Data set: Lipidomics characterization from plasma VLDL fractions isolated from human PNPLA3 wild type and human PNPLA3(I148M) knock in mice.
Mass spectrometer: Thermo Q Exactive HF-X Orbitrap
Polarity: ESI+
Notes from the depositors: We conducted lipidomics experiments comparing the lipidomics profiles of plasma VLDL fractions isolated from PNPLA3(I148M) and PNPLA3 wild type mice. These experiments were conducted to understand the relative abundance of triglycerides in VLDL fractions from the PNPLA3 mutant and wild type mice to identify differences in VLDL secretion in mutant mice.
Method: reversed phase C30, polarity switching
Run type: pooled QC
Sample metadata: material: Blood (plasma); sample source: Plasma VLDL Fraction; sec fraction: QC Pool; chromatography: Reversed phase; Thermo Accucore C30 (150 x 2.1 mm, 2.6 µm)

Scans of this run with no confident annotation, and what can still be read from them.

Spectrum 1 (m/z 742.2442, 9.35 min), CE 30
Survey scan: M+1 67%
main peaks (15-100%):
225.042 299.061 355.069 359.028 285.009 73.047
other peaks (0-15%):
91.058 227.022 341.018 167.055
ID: Likely siloxane background ion. Confidence 0.95.

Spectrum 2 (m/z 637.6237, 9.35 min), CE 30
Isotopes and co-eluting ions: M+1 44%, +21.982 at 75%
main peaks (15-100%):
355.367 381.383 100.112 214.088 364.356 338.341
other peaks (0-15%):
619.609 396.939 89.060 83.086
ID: C40H81N2O3+; most likely C40H80N2O3 as [M+H]+. No structure assigned.

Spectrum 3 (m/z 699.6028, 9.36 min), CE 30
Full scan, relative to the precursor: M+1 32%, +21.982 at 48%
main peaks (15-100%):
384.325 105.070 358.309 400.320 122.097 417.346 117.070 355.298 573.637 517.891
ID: Fragments with one fitting formula: 122.097 C8H12N+, 117.070 C9H9+, 105.070 C8H9+.

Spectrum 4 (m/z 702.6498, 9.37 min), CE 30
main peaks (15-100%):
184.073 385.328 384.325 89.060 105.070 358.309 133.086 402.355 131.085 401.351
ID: Fragments with one fitting formula: 133.086 C6H13O3+, 131.085 C10H11+, 105.070 C8H9+, 89.060 C4H9O2+. The spectrum may be mixed.

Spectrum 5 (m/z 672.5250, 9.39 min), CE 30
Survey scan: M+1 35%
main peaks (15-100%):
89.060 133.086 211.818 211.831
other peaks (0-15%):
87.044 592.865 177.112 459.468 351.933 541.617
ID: Fragments with one fitting formula: 133.086 C6H13O3+, 89.060 C4H9O2+, 87.044 C4H7O2+.

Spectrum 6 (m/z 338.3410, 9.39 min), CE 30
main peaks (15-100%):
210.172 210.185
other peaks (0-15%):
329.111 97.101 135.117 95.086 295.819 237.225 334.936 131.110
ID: Ion formula probably C22H44NO+. This spectrum alone may not be enough to confirm it. Some main peaks are unassigned, so the spectrum may be mixed. The spectrum may be mixed.

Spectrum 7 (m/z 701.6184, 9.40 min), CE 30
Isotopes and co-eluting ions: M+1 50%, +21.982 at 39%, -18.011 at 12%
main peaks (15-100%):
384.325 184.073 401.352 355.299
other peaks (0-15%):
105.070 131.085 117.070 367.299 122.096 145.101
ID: Fragments with one fitting formula: 131.085 C10H11+, 122.096 C8H12N+, 117.070 C9H9+, 105.070 C8H9+.

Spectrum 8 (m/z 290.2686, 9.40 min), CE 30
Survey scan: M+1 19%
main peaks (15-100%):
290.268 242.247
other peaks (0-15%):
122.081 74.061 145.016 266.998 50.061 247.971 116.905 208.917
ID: Ion formula probably C16H36NO3+. Confidence 0.59.
Peak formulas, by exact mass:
- m/z 74.061 C3H8NO+
- m/z 122.081 C4H12NO3+
- m/z 242.247 C15H32NO+ loss of CH4O2
- m/z 290.268 C16H36NO3+ (precursor)
Chance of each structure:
- dodecyl-hydroxy-bis(2-hydroxyethyl)azanium, CCCCCCCCCCCC[N+](O)(CCO)CCO as [M]+ 8%
- 16-hydroxypalmitic acid, O=C(O)CCCCCCCCCCCCCCCO as [M+NH4]+ 3%
- other 89%

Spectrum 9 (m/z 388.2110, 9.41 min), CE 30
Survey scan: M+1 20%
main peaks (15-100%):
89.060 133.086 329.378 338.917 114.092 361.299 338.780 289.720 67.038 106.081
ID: Ion formula probably C22H30NO5+. This spectrum alone may not be enough to confirm it. Some main peaks are unassigned, so the spectrum may be mixed.

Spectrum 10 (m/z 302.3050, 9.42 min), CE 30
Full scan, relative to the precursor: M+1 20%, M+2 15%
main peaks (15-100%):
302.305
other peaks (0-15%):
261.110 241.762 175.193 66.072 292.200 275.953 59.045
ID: Ion formula probably C18H40NO2+.

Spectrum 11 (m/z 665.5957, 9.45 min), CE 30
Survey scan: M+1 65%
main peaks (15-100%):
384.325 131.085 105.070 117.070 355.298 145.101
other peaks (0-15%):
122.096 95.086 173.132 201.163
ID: Ion formula probably C44H77N2O2+. Confidence 0.53.
Peak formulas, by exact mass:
- m/z 95.086 C7H11+
- m/z 105.070 C8H9+
- m/z 117.070 C9H9+
- m/z 122.096 C8H12N+
- m/z 131.085 C10H11+
- m/z 145.101 C11H13+
- m/z 173.132 C13H17+
- m/z 201.163 C15H21+
Chance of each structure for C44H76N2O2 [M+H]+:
- CCCCCCCCC=CCCCCCCCC(=O)NCc1cccc(CNC(=O)CCCCCCCC=CCCCCCCCC)c1 8%
- CCCCCCCCC=CCCCCCCCC(=O)NCc1ccc(CNC(=O)CCCCCCCC=CCCCCCCCC)cc1 5%
- other 87%

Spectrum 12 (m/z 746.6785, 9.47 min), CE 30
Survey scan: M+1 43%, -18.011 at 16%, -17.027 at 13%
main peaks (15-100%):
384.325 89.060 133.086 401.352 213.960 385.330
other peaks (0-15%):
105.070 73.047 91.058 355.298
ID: Fragments with one fitting formula: 133.086 C6H13O3+, 105.070 C8H9+, 89.060 C4H9O2+.

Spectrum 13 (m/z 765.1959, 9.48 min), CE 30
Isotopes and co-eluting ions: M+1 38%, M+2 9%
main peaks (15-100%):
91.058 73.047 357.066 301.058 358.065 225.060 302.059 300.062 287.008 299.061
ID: No confident match or formula.

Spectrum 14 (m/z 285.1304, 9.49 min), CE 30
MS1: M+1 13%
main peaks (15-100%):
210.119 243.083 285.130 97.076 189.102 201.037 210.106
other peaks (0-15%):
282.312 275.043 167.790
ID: Neutral losses: C3H6 to 243.083.

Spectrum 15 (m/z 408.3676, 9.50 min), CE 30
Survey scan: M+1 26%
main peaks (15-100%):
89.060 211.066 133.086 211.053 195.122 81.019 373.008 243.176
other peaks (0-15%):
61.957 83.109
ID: Composition C22H50NO5+; not identified further. This scan alone may not settle the call.

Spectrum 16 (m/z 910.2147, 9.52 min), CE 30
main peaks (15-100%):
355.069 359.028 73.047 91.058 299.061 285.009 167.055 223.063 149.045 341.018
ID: Likely siloxane background ion. Confidence 0.95. The spectrum may be mixed.

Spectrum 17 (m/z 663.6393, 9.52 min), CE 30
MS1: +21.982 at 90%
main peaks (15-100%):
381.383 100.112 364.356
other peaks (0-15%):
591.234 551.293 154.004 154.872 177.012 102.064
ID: C42H83N2O3+; most likely C42H82N2O3 as [M+H]+. No structure assigned. Class: Fatty Acyls. Confidence 0.70.
Peak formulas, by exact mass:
- m/z 100.112 C6H14N+
- m/z 381.383 C24H49N2O+

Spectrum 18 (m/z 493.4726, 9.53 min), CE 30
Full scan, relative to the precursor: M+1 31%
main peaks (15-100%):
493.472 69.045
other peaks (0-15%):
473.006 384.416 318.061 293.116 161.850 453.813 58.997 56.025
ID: Tentative formulas, best first: C31H61N2O2+ 0.33. Fragments with one fitting formula: 69.045 C3H5N2+.

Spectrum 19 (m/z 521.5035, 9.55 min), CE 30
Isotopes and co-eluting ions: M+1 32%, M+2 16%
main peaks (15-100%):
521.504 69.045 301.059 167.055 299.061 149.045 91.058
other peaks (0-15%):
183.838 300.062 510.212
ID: Fragments with one fitting formula: 149.045 C5H9O5+, 69.045 C3H5N2+.

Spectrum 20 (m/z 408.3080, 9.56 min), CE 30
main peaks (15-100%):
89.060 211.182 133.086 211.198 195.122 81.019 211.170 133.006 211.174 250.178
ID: Fragments with one fitting formula: 133.086 C6H13O3+, 89.060 C4H9O2+. The spectrum may be mixed.

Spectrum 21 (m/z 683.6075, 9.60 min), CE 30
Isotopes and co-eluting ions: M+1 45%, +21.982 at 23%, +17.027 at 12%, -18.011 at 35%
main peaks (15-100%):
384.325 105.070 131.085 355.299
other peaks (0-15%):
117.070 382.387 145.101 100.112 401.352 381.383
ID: Fragments with one fitting formula: 145.101 C11H13+, 131.085 C10H11+, 117.070 C9H9+, 105.070 C8H9+, 100.112 C6H14N+.

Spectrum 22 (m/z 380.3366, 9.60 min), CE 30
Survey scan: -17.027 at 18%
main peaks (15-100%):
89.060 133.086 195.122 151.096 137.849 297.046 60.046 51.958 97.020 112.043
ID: [M+NH4]+ of C20H42O5; probably 3,6,9,12-Tetraoxatetracosan-1-ol, CCCCCCCCCCCCOCCOCCOCCOCCO or a near isomer. Confidence 0.75.
Peak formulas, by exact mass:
- m/z 151.096 C6H15O4+
- m/z 195.122 C8H19O5+
Chance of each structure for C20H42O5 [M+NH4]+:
- 3,6,9,12-Tetraoxatetracosan-1-ol, CCCCCCCCCCCCOCCOCCOCCOCCO 75%
- other 25%

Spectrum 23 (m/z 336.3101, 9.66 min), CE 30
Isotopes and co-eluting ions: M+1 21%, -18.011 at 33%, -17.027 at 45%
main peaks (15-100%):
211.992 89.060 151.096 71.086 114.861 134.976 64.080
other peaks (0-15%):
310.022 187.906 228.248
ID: Ion formula probably C18H42NO4+. Some main peaks are unassigned, so the spectrum may be mixed.

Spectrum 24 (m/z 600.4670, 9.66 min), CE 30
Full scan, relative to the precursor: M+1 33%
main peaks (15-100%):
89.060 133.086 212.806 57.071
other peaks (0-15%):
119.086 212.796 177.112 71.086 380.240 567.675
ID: [M+NH4]+ of C30H62O10; probably Polidocanol, CCCCCCCCCCCCOCCOCCOCCOCCOCCOCCOCCOCCOCCO or a near isomer. Class: Organooxygen compounds. Confidence 0.87.
Peak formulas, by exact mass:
- m/z 57.071 C4H9+
- m/z 71.086 C5H11+
- m/z 89.060 C4H9O2+
- m/z 119.086 C9H11+
- m/z 133.086 C6H13O3+
- m/z 177.112 C8H17O4+
Chance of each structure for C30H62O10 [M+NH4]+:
- Polidocanol, CCCCCCCCCCCCOCCOCCOCCOCCOCCOCCOCCOCCOCCO 87%
- other 13%

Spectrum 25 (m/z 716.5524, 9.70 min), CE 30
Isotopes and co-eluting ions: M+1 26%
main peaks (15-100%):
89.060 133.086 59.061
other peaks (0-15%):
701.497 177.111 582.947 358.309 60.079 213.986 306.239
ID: Ion formula probably C36H78NO12+. This scan alone may not settle the call. Confidence 0.73.
Peak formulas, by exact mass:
- m/z 89.060 C4H9O2+
- m/z 133.086 C6H13O3+
- m/z 177.111 C8H17O4+

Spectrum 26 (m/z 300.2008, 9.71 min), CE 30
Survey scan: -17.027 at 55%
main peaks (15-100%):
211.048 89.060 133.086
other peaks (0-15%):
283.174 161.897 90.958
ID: Neutral losses: NH3 to 283.174. Fragments with one fitting formula: 89.060 C4H9O2+.

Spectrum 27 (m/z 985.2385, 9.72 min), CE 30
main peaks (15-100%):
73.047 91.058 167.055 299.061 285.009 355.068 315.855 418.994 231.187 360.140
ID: No confident match or formula.

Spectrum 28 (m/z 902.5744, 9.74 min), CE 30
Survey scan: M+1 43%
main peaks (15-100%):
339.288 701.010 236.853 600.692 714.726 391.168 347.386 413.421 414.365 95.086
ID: Ion formula probably C47H85NO13P+.

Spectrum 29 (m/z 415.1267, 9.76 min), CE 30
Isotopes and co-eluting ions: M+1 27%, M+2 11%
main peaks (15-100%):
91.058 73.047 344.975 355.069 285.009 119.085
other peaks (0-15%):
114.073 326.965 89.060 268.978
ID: Likely siloxane background ion. Confidence 0.95.

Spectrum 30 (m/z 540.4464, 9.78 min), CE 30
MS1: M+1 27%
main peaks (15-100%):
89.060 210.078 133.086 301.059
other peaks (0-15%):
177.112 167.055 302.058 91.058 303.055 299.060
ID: C28H62NO8+; most likely C28H58O8 as [M+NH4]+. No structure assigned. Confidence 0.74.
Peak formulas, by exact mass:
- m/z 167.055 C5H11O6+
Chance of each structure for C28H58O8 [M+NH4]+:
- CCCCCCCCCCCCCCOCCOCCOCCOCCOCCOCCOCCO 46%
- other 54%

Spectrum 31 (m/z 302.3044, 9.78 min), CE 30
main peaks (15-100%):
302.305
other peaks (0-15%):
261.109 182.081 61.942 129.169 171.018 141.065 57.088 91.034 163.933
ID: Ion formula probably C18H40NO2+. This scan alone may not settle the call. The spectrum may be mixed.

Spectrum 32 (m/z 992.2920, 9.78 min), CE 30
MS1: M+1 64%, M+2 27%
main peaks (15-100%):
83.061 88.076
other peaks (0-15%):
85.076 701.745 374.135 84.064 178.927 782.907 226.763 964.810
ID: Fragments with one fitting formula: 88.076 C4H10NO+, 85.076 C4H9N2+, 83.061 C4H7N2+.

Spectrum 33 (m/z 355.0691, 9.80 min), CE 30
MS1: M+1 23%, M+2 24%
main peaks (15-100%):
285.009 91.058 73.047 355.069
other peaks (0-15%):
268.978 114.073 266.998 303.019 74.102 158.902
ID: Likely siloxane background ion. Confidence 0.95.

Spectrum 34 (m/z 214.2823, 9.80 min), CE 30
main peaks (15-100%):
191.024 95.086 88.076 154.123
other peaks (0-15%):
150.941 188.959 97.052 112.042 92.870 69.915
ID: Not annotated.
